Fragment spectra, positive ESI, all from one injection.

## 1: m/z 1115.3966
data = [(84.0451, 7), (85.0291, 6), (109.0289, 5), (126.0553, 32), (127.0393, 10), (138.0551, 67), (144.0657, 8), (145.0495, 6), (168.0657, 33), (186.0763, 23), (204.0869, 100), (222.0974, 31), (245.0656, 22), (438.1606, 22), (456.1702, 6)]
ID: Small ions: 168.0657 C8H10NO3+, 144.0657 C6H10NO3+, 138.0551 C7H8NO2+, 127.0393 C6H7O3+, 126.0553 C6H8NO2+, 85.0291 C4H5O2+, 84.0451 C4H6NO+. Elutes at 149 s.

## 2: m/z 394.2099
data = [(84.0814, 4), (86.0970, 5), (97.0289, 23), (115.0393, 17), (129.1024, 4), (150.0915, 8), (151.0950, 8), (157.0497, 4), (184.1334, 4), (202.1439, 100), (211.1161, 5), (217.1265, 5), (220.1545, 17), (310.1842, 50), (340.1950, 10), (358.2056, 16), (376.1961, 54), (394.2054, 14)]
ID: Small ions: 150.0915 C9H12NO+, 115.0393 C5H7O3+, 97.0289 C5H5O2+. Elutes at 147 s.

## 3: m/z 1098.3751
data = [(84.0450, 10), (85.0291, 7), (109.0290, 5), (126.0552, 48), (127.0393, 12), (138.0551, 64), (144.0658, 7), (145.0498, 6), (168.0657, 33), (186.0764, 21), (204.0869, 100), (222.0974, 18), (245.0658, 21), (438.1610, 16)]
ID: Small ions: 144.0658 C6H10NO3+, 138.0551 C7H8NO2+, 127.0393 C6H7O3+, 126.0552 C6H8NO2+, 85.0291 C4H5O2+, 84.0450 C4H6NO+. Elutes at 150 s.

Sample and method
Source: Mus musculus
Acquired on: Q Exactive
Preparation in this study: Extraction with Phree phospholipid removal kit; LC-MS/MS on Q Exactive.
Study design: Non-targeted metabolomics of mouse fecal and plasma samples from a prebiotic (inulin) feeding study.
Extract: Phree phospholipid removal kit
Treatment: inulin prebiotic
Material: feces
Title: Plasma and Fecal Samples
Accession: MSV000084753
